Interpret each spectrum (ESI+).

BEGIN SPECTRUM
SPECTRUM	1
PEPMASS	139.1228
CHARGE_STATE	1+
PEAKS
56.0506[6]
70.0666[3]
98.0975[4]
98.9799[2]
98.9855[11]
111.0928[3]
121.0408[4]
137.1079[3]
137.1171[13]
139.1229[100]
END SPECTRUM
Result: Composition C8H15N2+; not identified further. tR 688 s.

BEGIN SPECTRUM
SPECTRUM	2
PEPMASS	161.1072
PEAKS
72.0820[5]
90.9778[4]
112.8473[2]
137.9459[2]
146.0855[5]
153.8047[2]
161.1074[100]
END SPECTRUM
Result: Composition C10H13N2+; not identified further. tR 686 s.

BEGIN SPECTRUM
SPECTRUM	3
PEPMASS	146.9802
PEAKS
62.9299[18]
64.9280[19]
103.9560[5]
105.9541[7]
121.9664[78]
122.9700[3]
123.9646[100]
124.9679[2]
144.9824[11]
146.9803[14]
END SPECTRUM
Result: Reads as inorganic or metal-containing ion. (p = 0.80). tR 687 s.

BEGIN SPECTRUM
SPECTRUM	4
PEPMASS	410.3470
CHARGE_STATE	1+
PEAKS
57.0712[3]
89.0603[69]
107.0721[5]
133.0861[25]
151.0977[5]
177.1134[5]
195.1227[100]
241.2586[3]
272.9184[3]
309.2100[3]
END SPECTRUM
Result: Ion C21H48NO6+, likely [M+NH4]+ of C21H44O6; structure open. (p = 0.83). tR 687 s.
Fragment ions: m/z 107.0721 C4H11O3+; m/z 151.0977 C6H15O4+; m/z 195.1227 C8H19O5+

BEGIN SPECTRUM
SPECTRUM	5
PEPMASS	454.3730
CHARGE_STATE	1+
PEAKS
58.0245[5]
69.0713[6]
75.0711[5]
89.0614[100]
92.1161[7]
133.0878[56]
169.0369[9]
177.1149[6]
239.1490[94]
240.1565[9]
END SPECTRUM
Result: Ion C23H52NO7+, likely [M+NH4]+ of C23H48O7; structure open. (p = 0.77). tR 686 s.
Fragment ions: m/z 69.0713 C5H9+; m/z 89.0614 C4H9O2+; m/z 133.0878 C6H13O3+; m/z 239.1490 C10H23O6+

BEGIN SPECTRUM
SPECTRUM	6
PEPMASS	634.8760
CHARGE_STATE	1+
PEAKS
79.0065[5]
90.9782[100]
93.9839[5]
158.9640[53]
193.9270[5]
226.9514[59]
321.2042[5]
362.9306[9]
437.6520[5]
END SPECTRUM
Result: Reads as inorganic or metal-containing ion. (p = 0.80). tR 678 s.

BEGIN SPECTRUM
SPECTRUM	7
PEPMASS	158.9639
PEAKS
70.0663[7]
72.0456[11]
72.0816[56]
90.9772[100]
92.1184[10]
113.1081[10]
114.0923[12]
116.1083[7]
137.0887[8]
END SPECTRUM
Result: Formula: undetermined. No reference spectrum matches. tR 693 s.

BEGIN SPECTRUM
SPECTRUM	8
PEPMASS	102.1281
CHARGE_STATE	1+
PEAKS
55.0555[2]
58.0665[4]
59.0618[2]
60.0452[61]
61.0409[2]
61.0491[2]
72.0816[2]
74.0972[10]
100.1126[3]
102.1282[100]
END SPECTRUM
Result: Composition C6H16N+; not identified further. tR 689 s.

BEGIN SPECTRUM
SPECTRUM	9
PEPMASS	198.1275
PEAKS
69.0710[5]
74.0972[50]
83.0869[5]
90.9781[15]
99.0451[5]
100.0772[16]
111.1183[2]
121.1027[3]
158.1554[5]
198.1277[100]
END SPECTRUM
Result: Small ions: 121.1027 C9H13+, 83.0869 C6H11+, 74.0972 C4H12N+, 69.0710 C5H9+. Formula: undetermined. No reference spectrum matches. tR 694 s.

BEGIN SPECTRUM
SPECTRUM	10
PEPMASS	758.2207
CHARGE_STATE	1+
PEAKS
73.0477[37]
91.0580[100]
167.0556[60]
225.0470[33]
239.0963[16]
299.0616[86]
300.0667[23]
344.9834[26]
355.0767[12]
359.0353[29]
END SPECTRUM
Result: Reads as siloxane background ion. (p = 0.95). tR 693 s.

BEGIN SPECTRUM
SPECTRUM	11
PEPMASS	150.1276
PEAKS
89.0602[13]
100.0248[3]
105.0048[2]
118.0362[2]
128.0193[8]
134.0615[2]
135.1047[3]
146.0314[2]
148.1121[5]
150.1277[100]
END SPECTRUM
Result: Composition C10H16N+; not identified further. tR 675 s.

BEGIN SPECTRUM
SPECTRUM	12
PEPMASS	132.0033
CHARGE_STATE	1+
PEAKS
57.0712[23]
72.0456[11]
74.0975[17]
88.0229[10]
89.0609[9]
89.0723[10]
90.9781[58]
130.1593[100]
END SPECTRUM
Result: Formula: undetermined. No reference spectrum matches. tR 681 s.

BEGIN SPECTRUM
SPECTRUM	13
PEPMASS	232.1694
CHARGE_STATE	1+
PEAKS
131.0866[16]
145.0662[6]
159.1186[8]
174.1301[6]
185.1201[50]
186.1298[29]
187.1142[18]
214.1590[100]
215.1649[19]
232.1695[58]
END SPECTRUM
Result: Likely Indanyl-N-ethylbuphedrone, CCNC(CC)C(=O)c1ccc2c(c1)CCC2 (C15H21NO, [M+H]+). (p = 0.71). tR 690 s.
Fragment ions: m/z 131.0866 C10H11+; m/z 145.0662 C10H9O+ from *C(=O)c1ccc2c(c1)CCC2; m/z 159.1186 C12H15+; m/z 186.1298 C13H16N+; m/z 187.1142 C13H15O+; m/z 214.1590 C15H20N+; m/z 232.1695 precursor
Chance of each structure for C15H21NO [M+H]+: Indanyl-N-ethylbuphedrone, CCNC(CC)C(=O)c1ccc2c(c1)CCC2 0.71; other 0.29

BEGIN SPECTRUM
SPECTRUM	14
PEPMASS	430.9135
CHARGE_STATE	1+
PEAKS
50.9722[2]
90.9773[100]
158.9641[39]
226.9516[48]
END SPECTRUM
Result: Reads as inorganic or metal-containing ion. (p = 0.80). tR 692 s.

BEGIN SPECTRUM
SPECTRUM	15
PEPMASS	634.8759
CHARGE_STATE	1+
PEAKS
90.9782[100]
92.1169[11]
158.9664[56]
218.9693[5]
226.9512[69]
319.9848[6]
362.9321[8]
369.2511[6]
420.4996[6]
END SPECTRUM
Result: Reads as inorganic or metal-containing ion. (p = 0.80). tR 689 s.

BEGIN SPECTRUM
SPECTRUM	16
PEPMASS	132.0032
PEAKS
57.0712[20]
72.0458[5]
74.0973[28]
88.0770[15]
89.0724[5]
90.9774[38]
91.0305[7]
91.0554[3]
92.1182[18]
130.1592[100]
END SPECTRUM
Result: Formula: undetermined. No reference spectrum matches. tR 693 s.

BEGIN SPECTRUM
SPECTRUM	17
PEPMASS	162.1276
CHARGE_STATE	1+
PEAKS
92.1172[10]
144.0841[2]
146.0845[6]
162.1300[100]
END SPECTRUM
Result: Best ion formula, uncertain: C11H16N+. A better scan would help confirm this. tR 690 s.

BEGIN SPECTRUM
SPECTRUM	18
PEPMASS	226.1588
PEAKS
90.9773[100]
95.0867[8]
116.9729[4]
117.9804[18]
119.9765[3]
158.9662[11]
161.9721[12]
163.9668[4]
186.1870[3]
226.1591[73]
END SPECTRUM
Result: Best ion formula, uncertain: C16H20N+. Another ion of the same compound would help confirm this. Some main peaks are unassigned, so the spectrum may be mixed. tR 683 s.

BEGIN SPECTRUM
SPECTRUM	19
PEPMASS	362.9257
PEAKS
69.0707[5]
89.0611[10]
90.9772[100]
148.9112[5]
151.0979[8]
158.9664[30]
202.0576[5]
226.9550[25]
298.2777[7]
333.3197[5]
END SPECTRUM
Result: Reads as salt cluster ion (C5H5O10Na6+). (p = 0.94). tR 687 s.

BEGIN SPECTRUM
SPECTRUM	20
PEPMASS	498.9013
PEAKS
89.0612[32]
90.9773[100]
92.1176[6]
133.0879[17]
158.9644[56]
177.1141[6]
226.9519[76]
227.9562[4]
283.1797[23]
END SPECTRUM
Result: Reads as salt cluster ion (C7H3O10F6Na6+). (p = 0.96). tR 684 s.

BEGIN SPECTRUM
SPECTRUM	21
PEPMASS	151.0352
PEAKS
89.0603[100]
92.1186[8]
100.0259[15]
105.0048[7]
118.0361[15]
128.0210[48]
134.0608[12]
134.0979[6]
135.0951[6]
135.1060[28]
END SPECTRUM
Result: Reads as magnesium adduct ion (MgC5H7N2O2+). A better scan would help confirm this. (p = 0.75). tR 677 s.

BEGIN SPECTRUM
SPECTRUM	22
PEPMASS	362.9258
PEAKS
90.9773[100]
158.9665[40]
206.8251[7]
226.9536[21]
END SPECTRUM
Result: Reads as inorganic or metal-containing ion. (p = 0.80). tR 676 s.

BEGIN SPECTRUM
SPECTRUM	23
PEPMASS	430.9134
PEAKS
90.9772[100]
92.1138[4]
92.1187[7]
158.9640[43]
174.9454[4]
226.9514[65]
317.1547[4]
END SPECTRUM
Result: Reads as inorganic or metal-containing ion. (p = 0.80). tR 682 s.

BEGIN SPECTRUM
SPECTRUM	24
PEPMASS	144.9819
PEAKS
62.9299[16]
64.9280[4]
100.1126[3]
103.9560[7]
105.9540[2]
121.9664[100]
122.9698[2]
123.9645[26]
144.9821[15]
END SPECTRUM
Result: Reads as inorganic or metal-containing ion. (p = 0.80). tR 697 s.

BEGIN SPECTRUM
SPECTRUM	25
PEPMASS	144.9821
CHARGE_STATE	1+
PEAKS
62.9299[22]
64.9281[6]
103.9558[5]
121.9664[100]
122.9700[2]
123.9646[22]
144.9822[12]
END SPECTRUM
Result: Reads as inorganic or metal-containing ion. (p = 0.80). tR 676 s.

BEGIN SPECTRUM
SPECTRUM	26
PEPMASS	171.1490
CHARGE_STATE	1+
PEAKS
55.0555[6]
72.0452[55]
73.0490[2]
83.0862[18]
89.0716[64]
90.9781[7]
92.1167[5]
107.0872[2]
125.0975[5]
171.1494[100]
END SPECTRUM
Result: Likely 3-Cyclohexyl-1,1-dimethylurea, CN(C)C(=O)NC1CCCCC1 (C9H18N2O, [M+H]+). (p = 0.71). tR 689 s.
Fragment ions: m/z 55.0555 C4H7+; m/z 72.0452 C3H6NO+; m/z 83.0862 C6H11+ from *C1CCCCC1; m/z 89.0716 C3H9N2O+; m/z 125.0975 C8H13O+; m/z 171.1494 precursor
Chance of each structure for C9H18N2O [M+H]+: 3-Cyclohexyl-1,1-dimethylurea, CN(C)C(=O)NC1CCCCC1 0.71; other 0.29

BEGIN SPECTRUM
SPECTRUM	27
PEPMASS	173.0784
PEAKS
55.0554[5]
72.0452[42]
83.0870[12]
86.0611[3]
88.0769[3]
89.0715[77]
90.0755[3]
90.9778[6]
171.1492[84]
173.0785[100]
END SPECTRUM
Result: Best ion formula, uncertain: C6H14NaO4+. Another ion of the same compound would help confirm this. Some main peaks are unassigned, so the spectrum may be mixed. tR 689 s.

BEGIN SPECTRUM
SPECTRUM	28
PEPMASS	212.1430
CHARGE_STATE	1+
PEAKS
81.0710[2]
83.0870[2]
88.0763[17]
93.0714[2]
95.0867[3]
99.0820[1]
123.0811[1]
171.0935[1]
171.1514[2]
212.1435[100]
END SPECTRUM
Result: Small ions: 95.0867 C7H11+, 93.0714 C7H9+, 83.0870 C6H11+, 81.0710 C6H9+. Formula: undetermined. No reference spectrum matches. tR 684 s.

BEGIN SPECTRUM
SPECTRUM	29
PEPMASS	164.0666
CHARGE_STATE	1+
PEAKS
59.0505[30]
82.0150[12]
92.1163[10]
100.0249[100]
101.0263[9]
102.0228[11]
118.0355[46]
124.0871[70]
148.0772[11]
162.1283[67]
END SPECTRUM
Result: Formula: undetermined. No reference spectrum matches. tR 676 s.

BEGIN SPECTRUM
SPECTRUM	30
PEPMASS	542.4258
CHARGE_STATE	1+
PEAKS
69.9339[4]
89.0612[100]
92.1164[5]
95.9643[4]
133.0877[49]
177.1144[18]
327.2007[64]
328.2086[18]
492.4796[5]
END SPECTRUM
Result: Ion C27H60NO9+, likely [M+NH4]+ of C27H56O9; structure open. (p = 0.81). tR 689 s.
Fragment ions: m/z 89.0612 C4H9O2+; m/z 133.0877 C6H13O3+; m/z 177.1144 C8H17O4+; m/z 327.2007 C14H31O8+
Chance of each structure for C27H56O9 [M+NH4]+: CCCCCCCCCCCOCCOCCOCCOCCOCCOCCOCCOCCO 0.13; other 0.87

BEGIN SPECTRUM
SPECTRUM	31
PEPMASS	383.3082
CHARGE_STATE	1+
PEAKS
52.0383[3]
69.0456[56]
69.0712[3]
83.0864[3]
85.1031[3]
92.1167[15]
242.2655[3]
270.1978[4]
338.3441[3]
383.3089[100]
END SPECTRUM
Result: Small ions: 83.0864 C6H11+, 69.0456 C3H5N2+. Tentative formulas, best first: C25H39N2O+ (score 0.09, explains 54%). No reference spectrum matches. tR 691 s.

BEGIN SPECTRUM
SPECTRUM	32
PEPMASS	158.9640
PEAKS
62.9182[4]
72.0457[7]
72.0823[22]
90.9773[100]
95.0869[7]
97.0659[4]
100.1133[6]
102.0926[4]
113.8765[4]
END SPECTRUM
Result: Formula: undetermined. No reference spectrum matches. tR 683 s.

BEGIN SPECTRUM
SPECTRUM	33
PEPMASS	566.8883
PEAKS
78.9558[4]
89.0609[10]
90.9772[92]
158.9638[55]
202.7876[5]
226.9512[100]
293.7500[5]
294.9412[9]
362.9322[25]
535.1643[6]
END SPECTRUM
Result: Reads as inorganic or metal-containing ion. (p = 0.80). tR 685 s.

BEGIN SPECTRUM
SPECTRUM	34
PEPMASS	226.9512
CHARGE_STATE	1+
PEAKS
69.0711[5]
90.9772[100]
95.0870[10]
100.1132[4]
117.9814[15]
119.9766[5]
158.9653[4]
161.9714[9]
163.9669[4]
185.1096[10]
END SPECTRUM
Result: Reads as inorganic or metal-containing ion. (p = 0.80). tR 690 s.

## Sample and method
Study organism: Law enforcement seizures, Powder
Extract: methanol
Material: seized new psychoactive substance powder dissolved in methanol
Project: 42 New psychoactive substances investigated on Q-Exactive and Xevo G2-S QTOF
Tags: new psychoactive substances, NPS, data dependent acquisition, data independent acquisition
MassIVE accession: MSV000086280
